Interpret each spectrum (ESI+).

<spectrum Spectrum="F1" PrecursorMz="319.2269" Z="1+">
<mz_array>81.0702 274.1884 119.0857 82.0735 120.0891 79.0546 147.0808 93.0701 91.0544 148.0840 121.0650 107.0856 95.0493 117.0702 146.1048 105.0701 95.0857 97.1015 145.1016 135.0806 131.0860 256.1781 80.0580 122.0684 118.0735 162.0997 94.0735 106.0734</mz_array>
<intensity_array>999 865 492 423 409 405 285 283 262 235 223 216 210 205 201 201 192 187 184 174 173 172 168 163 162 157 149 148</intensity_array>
<ion>"C6H9+" "" "C9H11+" "" "" "C6H7+" "C10H11O+" "C7H9+" "C7H7+" "" "C8H9O+" "C8H11+" "C6H7O+" "C9H9+" "" "C8H9+" "C7H11+" "C7H13+" "C11H13+" "C9H11O+" "C10H11+" "" "" "" "" "" "" ""</ion>
</spectrum>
Tentative composition C20H31O3+. Elutes at 12.4 min.

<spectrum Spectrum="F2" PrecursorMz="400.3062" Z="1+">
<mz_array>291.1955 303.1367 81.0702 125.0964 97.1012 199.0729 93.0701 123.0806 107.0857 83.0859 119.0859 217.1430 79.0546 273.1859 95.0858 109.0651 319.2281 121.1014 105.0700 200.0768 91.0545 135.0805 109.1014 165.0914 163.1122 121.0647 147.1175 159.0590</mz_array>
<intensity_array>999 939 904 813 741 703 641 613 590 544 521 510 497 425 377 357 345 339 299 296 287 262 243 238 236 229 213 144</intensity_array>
<ion>"" "" "C6H9+" "C8H13O+" "C7H13+" "" "C7H9+" "C8H11O+" "C8H11+" "C6H11+" "C9H11+" "C11H21O4+" "C6H7+" "" "C7H11+" "C7H9O+" "C20H31O3+ (loss of C2H11NO2)" "C9H13+" "C8H9+" "" "C7H7+" "C9H11O+" "C8H13+" "C10H13O2+" "C11H15O+" "C8H9O+" "C11H15+" ""</ion>
</spectrum>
Tentative composition C22H42NO5+. This ion alone may not settle the call. Elutes at 12.4 min.

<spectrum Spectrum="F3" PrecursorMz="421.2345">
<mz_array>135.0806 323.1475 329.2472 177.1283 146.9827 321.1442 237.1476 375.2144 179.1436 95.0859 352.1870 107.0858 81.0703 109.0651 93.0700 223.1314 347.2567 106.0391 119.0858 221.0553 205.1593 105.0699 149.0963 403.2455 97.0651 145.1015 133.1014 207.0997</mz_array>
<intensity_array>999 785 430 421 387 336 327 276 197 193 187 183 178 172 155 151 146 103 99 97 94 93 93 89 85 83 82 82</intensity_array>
<ion>"C9H11O+" "" "" "C12H17O+" "C2H5NaO4P+" "C12H27NaO6P+" "" "" "C12H19O+" "C7H11+" "" "C8H11+" "C6H9+" "C7H9O+" "C7H9+" "" "" "" "C9H11+" "C6H15NaO5P+" "C14H21O+" "C8H9+" "C10H13O+" "" "C6H9O+" "C11H13+" "C10H13+" ""</ion>
</spectrum>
Tri(butoxyethyl)phosphate, CCCCOCCOP(=O)(OCCOCCCC)OCCOCCCC; C18H39O7P, [M+Na]+. No standard was run. This scan alone may not settle the call. Elutes at 12.4 min.
Structure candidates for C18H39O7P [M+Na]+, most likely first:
- Tri(butoxyethyl)phosphate, CCCCOCCOP(=O)(OCCOCCCC)OCCOCCCC, p=93%
- other, p=7%

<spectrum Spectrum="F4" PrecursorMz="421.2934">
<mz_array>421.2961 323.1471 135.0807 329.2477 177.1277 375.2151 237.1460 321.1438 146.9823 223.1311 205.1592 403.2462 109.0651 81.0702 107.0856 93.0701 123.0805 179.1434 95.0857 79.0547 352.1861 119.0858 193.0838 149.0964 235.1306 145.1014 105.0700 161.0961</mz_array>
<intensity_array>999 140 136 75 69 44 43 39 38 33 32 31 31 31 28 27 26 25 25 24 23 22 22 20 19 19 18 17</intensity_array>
<ion>"C25H41O5+ (precursor)" "" "C9H11O+" "C22H33O2+ (loss of C3H8O3)" "C12H17O+" "" "" "" "" "" "C14H21O+" "" "C7H9O+" "C6H9+" "C8H11+" "C7H9+" "C8H11O+" "C12H19O+" "C7H11+" "C6H7+" "" "C9H11+" "" "C10H13O+" "" "C11H13+" "C8H9+" "C11H13O+"</ion>
</spectrum>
Composition C25H41O5+; not identified further. Elutes at 12.4 min.

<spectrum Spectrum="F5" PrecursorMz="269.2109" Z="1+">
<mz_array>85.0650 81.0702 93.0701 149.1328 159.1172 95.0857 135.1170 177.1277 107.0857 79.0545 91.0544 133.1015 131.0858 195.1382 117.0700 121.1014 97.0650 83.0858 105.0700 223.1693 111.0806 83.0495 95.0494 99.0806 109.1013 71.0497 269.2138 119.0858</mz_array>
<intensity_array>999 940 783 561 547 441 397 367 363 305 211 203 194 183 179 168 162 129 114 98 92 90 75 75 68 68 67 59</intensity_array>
<ion>"C5H9O+" "C6H9+" "C7H9+" "C11H17+" "" "C7H11+" "C10H15+" "" "C8H11+" "C6H7+" "C7H7+" "C10H13+" "C10H11+" "C12H19O2+ (loss of C4H10O)" "C9H9+" "C9H13+" "C6H9O+" "C6H11+" "C8H9+" "C14H23O2+ (loss of C2H6O)" "C7H11O+" "C5H7O+" "C6H7O+" "C6H11O+" "C8H13+" "C4H7O+" "C16H29O3+ (precursor)" "C9H11+"</ion>
</spectrum>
Tentative composition C16H29O3+. Elutes at 12.4 min.

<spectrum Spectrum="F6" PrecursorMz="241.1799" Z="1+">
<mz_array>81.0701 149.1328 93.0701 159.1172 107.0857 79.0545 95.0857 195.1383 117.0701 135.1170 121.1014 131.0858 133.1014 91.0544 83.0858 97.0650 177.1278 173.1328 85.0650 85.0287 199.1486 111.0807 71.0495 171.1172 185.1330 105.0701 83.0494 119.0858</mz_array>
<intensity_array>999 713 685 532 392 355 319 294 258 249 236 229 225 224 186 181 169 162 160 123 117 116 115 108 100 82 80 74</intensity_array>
<ion>"C6H9+" "C11H17+ (loss of C3H8O3)" "C7H9+" "C12H15+ (loss of C2H10O3)" "C8H11+" "C6H7+" "C7H11+" "C12H19O2+ (loss of C2H6O)" "C9H9+" "C10H15+" "C9H13+" "C10H11+" "" "C7H7+" "C6H11+" "C6H9O+" "C12H17O+ (loss of C2H8O2)" "C13H17+ (loss of CH8O3)" "C5H9O+" "C4H5O2+" "" "C7H11O+" "C4H7O+" "C13H15+ (loss of CH10O3)" "" "C8H9+" "C5H7O+" "C9H11+"</ion>
</spectrum>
Tentatively the lipid FA 12:2;O ethyl ester (C14H24O3, [M+H]+). Elutes at 12.4 min.

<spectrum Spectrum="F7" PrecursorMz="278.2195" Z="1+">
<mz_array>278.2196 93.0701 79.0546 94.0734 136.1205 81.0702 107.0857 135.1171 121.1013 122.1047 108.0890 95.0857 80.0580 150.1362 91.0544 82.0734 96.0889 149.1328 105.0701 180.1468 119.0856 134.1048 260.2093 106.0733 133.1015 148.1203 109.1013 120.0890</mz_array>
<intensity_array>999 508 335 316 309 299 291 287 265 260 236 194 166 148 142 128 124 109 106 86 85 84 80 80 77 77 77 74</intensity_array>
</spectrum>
Composition C18H29O2+; not identified further. What was isolated is the M+1 isotope of that ion. Elutes at 12.5 min.

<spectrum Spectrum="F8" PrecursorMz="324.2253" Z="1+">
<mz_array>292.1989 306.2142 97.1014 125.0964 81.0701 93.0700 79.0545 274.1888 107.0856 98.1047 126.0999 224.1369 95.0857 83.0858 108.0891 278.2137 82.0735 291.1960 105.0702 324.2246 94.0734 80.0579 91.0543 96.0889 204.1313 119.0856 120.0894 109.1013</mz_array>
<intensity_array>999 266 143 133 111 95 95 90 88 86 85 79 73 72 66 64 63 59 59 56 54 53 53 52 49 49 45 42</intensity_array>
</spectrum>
Composition C19H31O4+; not identified further. What was isolated is the M+1 isotope of that ion. Elutes at 12.5 min.

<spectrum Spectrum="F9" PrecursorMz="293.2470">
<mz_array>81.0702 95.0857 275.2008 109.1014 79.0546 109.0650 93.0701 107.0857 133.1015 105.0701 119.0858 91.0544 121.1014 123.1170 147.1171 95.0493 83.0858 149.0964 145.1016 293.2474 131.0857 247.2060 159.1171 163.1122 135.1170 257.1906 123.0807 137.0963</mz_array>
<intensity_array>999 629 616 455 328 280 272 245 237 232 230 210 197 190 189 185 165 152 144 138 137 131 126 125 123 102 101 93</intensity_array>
<ion>"C6H9+" "C7H11+" "" "C8H13+" "C6H7+" "C7H9O+" "C7H9+" "C8H11+" "C10H13+" "C8H9+" "C9H11+" "C7H7+" "C9H13+" "C9H15+" "C11H15+" "C6H7O+" "C6H11+" "C10H13O+" "C11H13+" "C19H33O2+ (precursor)" "C10H11+" "C17H27O+ (loss of C2H6O)" "C12H15+" "C11H15O+" "C10H15+" "" "C8H11O+" "C9H13O+"</ion>
</spectrum>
Tentatively the lipid FA 18:3 methyl ester (C19H32O2, [M+H]+). Elutes at 12.5 min.

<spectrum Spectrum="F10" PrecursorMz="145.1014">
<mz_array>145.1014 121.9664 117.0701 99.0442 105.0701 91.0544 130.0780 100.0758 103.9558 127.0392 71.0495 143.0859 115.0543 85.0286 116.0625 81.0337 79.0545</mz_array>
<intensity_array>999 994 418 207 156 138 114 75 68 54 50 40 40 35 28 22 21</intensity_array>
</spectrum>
Composition C11H13+; not identified further. Possibly formed in the source. Elutes at 12.5 min.

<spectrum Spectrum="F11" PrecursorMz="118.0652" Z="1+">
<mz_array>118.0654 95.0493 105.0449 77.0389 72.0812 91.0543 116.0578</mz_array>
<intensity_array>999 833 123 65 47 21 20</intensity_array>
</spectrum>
Tentative composition C8H8N+. Elutes at 12.6 min.

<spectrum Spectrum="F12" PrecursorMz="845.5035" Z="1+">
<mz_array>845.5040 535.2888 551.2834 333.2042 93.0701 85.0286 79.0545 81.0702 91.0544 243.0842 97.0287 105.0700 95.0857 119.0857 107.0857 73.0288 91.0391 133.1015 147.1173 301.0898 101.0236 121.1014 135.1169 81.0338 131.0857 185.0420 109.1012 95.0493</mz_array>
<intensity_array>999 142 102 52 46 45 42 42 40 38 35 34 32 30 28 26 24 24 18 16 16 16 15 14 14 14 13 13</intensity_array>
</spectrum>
By mass alone: 147.1173 C11H15+, 135.1169 C10H15+, 133.1015 C10H13+, 131.0857 C10H11+, 121.1014 C9H13+, 119.0857 C9H11+, 109.1012 C8H13+, 107.0857 C8H11+, 105.0700 C8H9+, 101.0236 C4H5O3+, 97.0287 C5H5O2+, 95.0857 C7H11+, 95.0493 C6H7O+, 93.0701 C7H9+, 91.0544 C7H7+, 91.0391 C3H7O3+, 85.0286 C4H5O2+, 81.0702 C6H9+, 81.0338 C5H5O+, 79.0545 C6H7+, 73.0288 C3H5O2+. Often a marker: 91.0544 (benzyl or tropylium); isomers are possible. Formula: undetermined. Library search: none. Elutes at 12.6 min.

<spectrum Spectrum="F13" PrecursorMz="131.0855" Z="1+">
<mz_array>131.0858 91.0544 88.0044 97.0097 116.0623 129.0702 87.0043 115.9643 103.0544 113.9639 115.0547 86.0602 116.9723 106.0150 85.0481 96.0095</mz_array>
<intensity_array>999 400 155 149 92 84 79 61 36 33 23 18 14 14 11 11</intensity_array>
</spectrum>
Tentative composition C10H11+. Elutes at 12.6 min.

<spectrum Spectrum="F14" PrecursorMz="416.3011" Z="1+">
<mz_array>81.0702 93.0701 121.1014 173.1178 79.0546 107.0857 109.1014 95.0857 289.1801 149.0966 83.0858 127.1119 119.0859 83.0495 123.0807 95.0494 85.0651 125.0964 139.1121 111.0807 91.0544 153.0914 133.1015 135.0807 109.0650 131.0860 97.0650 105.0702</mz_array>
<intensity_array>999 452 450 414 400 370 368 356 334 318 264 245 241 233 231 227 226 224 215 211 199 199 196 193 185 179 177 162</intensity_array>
<ion>"C6H9+" "C7H9+" "C9H13+" "C9H17O3+" "C6H7+" "C8H11+" "C8H13+" "C7H11+" "" "C10H13O+" "C6H11+" "C8H15O+" "C9H11+" "C5H7O+" "C8H11O+" "C6H7O+" "C5H9O+" "C8H13O+" "C9H15O+" "C7H11O+" "C7H7+" "C9H13O2+" "C10H13+" "C9H11O+" "C7H9O+" "C10H11+" "C6H9O+" "C8H9+"</ion>
</spectrum>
Tentative composition C22H42NO6+. This ion alone may not settle the call. Elutes at 12.6 min.

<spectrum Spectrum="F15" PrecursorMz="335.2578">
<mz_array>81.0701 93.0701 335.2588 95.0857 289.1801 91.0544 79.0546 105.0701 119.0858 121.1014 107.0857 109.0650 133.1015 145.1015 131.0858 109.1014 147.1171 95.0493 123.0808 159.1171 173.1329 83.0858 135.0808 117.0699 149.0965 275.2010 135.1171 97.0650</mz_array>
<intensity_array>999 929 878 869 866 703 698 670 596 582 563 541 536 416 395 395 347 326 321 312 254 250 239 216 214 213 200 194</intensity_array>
<ion>"C6H9+" "C7H9+" "C21H35O3+ (precursor)" "C7H11+" "" "C7H7+" "C6H7+" "C8H9+" "C9H11+" "C9H13+" "C8H11+" "C7H9O+" "C10H13+" "C11H13+" "C10H11+" "C8H13+" "C11H15+" "C6H7O+" "C8H11O+" "C12H15+" "C13H17+" "C6H11+" "C9H11O+" "C9H9+" "C10H13O+" "C18H27O2+ (loss of C3H8O)" "C10H15+" "C6H9O+"</ion>
</spectrum>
Tentatively the lipid MG 18:3 (C21H36O4, [M+H-H2O]+). Elutes at 12.6 min.

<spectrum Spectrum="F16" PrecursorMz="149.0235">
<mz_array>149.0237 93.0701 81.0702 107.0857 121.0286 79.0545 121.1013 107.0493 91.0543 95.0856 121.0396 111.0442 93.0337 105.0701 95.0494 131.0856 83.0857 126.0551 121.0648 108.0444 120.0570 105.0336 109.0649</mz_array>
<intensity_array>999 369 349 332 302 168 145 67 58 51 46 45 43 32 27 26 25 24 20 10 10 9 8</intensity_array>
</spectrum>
Composition C8H5O3+; not identified further. Elutes at 12.6 min.

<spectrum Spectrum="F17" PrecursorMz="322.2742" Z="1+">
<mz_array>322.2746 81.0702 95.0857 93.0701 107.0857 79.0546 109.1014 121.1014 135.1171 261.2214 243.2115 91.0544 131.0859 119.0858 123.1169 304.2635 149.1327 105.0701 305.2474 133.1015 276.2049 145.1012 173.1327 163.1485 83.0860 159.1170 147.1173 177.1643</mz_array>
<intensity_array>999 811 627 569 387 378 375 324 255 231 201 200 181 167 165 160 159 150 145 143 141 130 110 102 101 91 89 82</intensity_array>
<ion>"C20H36NO2+ (precursor)" "C6H9+" "C7H11+" "C7H9+" "C8H11+" "C6H7+" "C8H13+" "C9H13+" "C10H15+" "C18H29O+ (loss of C2H7NO)" "C18H27+ (loss of C2H9NO2)" "C7H7+" "C10H11+" "C9H11+" "C9H15+" "C20H34NO+ (loss of H2O)" "C11H17+" "C8H9+" "C20H33O2+ (loss of NH3)" "C10H13+" "" "C11H13+" "C13H17+" "C12H19+" "C6H11+" "C12H15+" "C11H15+" "C13H21+"</ion>
</spectrum>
Tentatively the lipid NAE 18:3 (C20H35NO2, [M+H]+). Elutes at 12.6 min.

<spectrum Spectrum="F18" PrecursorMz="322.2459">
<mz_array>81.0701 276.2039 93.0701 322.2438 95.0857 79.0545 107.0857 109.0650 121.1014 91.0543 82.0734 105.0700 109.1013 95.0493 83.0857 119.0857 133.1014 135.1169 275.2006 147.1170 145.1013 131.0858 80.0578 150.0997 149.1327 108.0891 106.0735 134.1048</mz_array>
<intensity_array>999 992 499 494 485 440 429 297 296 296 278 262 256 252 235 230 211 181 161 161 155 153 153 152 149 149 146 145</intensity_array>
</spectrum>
Tentative composition C20H33O3+. What was isolated is the M+1 isotope of that ion. Elutes at 12.7 min.

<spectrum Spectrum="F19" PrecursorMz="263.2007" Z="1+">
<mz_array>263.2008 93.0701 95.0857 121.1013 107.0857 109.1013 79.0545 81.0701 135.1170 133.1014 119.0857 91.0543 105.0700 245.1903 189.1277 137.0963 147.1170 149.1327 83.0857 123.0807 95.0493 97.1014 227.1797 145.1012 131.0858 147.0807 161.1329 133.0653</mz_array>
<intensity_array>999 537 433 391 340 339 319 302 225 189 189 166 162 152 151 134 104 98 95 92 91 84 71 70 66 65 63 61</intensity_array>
<ion>"C17H27O2+ (precursor)" "C7H9+" "C7H11+" "C9H13+" "C8H11+" "C8H13+" "C6H7+" "C6H9+" "C10H15+" "C10H13+" "C9H11+" "C7H7+" "C8H9+" "C17H25O+ (loss of H2O)" "C13H17O+ (loss of C4H10O)" "C9H13O+" "C11H15+" "C11H17+" "C6H11+" "C8H11O+" "C6H7O+" "C7H13+" "C17H23+ (loss of 2 H2O)" "C11H13+" "C10H11+" "C10H11O+" "C12H17+" "C9H9O+"</ion>
</spectrum>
Tentatively the lipid FA 17:3;O (C17H28O3, [M+H-H2O]+). Elutes at 12.8 min.

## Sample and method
Organism listed for the study: Solanum lycopersicum
Mass spectrometer: Q Exactive
Material: soil
Method: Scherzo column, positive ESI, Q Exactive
Extract: methanol-water (1:1)
Study: Tomato Endophyte Positive Mode
Repository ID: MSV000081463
